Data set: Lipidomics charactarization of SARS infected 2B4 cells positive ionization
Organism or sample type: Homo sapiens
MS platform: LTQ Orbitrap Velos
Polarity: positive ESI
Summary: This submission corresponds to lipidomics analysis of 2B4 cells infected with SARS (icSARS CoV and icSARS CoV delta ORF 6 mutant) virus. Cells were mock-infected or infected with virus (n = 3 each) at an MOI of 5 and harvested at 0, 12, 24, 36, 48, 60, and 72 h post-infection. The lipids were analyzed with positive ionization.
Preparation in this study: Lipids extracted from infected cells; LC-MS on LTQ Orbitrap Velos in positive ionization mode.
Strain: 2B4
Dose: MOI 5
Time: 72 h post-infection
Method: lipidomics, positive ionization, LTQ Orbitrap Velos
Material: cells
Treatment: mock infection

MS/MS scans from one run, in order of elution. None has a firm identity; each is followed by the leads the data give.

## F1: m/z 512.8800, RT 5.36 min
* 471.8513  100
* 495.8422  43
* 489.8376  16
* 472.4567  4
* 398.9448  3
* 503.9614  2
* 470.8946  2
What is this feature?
Reads as inorganic or metal-containing ion.

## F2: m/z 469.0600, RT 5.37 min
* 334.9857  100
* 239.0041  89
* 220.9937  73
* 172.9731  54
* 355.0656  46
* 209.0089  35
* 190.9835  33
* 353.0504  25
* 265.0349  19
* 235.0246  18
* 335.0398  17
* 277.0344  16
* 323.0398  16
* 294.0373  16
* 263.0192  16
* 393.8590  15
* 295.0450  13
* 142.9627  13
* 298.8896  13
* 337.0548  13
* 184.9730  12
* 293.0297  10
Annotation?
Reads as metal adduct ion.

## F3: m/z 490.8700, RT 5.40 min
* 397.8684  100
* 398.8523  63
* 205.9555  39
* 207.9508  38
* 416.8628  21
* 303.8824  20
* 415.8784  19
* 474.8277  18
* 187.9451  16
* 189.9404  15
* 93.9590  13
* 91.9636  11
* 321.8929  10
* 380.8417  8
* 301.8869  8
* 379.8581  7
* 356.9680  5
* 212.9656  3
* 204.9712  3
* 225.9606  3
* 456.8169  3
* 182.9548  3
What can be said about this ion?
Reads as inorganic or metal-containing ion.

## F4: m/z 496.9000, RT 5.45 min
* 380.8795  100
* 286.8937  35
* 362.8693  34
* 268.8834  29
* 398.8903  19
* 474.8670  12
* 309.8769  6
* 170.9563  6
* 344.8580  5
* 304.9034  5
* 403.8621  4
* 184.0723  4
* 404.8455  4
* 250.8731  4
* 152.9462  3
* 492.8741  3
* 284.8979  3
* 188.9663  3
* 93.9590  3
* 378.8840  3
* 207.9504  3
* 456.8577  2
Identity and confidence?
Reads as inorganic or metal-containing ion.

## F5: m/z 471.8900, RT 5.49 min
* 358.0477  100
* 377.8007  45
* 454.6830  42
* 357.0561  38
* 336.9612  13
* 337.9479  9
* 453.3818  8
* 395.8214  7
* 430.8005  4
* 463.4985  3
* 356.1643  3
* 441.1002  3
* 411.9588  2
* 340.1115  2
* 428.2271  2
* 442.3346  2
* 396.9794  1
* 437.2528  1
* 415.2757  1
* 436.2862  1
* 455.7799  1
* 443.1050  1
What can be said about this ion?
Reads as inorganic or metal-containing ion. A better scan would help confirm this.

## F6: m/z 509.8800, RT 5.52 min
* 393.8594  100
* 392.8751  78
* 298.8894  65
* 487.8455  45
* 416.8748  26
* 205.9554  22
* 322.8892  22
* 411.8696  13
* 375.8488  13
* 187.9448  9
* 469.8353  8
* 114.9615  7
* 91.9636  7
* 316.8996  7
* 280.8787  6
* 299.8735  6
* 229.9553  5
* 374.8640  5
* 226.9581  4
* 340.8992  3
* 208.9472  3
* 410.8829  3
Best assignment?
Reads as inorganic or metal-containing ion.

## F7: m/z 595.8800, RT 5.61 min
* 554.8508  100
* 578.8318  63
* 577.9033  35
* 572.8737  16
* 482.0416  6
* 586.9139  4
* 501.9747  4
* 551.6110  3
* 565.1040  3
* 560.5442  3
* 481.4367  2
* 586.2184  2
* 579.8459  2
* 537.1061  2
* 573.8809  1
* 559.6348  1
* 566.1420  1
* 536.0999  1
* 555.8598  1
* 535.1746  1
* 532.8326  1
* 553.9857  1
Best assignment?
Reads as inorganic or metal-containing ion. A better scan would help confirm this.

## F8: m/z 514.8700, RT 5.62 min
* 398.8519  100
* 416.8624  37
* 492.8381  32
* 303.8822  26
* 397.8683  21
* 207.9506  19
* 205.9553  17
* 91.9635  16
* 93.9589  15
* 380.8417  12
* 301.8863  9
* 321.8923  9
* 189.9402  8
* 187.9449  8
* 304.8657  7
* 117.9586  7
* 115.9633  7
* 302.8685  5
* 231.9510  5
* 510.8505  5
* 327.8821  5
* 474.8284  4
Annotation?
Reads as inorganic or metal-containing ion.

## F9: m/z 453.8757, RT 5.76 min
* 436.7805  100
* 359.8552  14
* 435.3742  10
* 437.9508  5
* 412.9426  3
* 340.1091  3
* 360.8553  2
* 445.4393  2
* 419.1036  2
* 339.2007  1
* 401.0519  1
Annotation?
Reads as inorganic or metal-containing ion. A better scan would help confirm this.

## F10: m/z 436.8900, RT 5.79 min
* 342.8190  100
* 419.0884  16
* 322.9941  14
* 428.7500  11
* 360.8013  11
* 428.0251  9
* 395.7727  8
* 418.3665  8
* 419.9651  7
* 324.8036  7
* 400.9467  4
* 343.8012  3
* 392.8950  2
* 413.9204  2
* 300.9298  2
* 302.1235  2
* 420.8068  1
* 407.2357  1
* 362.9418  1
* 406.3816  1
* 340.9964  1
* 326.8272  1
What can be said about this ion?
Reads as inorganic or metal-containing ion. A better scan would help confirm this.

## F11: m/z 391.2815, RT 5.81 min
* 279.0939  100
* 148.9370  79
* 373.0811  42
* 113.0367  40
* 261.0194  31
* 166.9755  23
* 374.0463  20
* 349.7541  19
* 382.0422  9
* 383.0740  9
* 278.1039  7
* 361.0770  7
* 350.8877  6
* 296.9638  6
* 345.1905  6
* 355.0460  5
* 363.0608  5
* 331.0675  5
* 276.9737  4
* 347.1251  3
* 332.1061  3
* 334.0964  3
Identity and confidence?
Ion formula probably C24H39O4+. A better scan would help confirm this. Some main peaks are unassigned, so the spectrum may be mixed.

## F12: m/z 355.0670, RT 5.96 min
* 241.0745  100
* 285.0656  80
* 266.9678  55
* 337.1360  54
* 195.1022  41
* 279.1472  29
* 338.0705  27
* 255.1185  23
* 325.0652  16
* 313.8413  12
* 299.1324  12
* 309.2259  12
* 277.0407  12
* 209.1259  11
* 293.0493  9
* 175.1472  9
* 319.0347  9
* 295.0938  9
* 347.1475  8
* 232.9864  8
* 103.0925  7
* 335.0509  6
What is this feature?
Reads as siloxane background ion. A better scan would help confirm this.

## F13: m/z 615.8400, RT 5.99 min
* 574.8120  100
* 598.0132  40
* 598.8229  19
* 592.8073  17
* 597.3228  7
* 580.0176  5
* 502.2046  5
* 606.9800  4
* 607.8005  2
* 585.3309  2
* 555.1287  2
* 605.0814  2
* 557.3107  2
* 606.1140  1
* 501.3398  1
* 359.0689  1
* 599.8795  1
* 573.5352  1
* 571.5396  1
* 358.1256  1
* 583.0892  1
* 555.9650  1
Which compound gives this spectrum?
Reads as inorganic or metal-containing ion. A better scan would help confirm this.

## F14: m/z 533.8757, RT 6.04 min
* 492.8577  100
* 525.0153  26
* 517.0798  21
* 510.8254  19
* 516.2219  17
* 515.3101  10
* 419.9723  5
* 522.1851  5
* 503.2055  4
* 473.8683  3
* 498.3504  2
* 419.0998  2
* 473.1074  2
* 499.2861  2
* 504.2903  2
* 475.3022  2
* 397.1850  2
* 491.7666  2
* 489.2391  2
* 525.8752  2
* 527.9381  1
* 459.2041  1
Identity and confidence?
Reads as inorganic or metal-containing ion. A better scan would help confirm this.

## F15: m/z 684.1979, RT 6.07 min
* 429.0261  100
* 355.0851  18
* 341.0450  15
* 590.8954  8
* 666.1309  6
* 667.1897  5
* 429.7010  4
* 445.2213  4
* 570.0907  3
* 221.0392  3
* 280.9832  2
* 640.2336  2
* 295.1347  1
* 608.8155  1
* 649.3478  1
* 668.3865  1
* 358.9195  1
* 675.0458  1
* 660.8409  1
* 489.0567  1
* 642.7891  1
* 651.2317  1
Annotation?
Reads as siloxane background ion. A better scan would help confirm this.

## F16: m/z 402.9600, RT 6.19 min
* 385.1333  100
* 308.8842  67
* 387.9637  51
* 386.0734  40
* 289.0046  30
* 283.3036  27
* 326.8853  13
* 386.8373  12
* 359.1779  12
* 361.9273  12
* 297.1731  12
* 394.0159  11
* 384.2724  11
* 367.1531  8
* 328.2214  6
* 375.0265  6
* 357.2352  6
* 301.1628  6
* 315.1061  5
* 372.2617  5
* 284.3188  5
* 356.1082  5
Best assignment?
Reads as inorganic or metal-containing ion. A better scan would help confirm this.

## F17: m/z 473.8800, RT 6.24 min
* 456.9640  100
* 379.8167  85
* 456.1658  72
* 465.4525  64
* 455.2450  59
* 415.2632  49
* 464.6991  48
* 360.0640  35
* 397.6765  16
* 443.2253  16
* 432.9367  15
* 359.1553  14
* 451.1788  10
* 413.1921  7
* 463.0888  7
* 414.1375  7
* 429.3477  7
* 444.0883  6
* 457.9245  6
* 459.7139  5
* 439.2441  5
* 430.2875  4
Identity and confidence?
Reads as inorganic or metal-containing ion. A better scan would help confirm this.

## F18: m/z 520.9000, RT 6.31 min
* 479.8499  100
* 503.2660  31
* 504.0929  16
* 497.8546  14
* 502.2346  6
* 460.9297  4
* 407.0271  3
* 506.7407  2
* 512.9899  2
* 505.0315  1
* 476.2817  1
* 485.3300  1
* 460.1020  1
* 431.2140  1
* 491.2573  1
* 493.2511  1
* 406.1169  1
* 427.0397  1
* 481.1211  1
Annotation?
Reads as inorganic or metal-containing ion. A better scan would help confirm this.

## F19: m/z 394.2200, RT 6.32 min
* 209.1158  100 "C12H17O3+"
* 135.0795  39 "C9H11O+"
* 197.1647  8
* 205.9557  5
* 301.8849  4
* 198.1476  3
* 332.1534  2
* 272.9178  2
* 384.8621  2
* 241.8558  2
* 355.2129  2
* 164.9574  2
* 381.3977  2
* 300.8663  2
* 198.1142  2
* 226.2890  2
* 228.7462  2
* 196.0262  2
* 95.1240  2
Best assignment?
Likely Bisphenol A bis(2,3-dihydroxypropyl) ether, CC(C)(c1ccc(OCC(O)CO)cc1)c1ccc(OCC(O)CO)cc1 (C21H28O6, [M+NH4]+). Likely class: Benzene and substituted derivatives. A better scan would help confirm this.
Chance of each structure for C21H28O6 [M+NH4]+: Bisphenol A bis(2,3-dihydroxypropyl) ether, CC(C)(c1ccc(OCC(O)CO)cc1)c1ccc(OCC(O)CO)cc1 84%; not listed 16%

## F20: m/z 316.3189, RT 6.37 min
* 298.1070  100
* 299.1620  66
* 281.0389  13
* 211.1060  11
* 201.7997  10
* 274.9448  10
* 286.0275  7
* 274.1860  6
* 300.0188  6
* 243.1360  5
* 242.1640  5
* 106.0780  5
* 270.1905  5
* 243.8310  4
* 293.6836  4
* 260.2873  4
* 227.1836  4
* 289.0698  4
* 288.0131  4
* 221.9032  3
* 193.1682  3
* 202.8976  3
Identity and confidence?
Ion formula probably C19H42NO2+. Some main peaks are unassigned, so the spectrum may be mixed.

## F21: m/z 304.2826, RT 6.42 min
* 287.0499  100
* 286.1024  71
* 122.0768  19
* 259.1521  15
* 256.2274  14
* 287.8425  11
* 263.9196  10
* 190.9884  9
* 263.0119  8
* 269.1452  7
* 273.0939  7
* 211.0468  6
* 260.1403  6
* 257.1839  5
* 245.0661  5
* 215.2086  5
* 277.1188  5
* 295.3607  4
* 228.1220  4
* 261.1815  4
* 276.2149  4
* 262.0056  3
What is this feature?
Composition C17H38NO3+; not identified further. A better scan would help confirm this. Some main peaks are unassigned, so the spectrum may be mixed.

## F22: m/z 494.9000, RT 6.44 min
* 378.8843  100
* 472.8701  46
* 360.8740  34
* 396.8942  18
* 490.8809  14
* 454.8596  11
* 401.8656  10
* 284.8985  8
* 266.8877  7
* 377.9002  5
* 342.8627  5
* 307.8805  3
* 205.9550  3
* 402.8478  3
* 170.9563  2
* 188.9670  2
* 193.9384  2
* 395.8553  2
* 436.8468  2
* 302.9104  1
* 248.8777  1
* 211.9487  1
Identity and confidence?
Reads as inorganic or metal-containing ion.
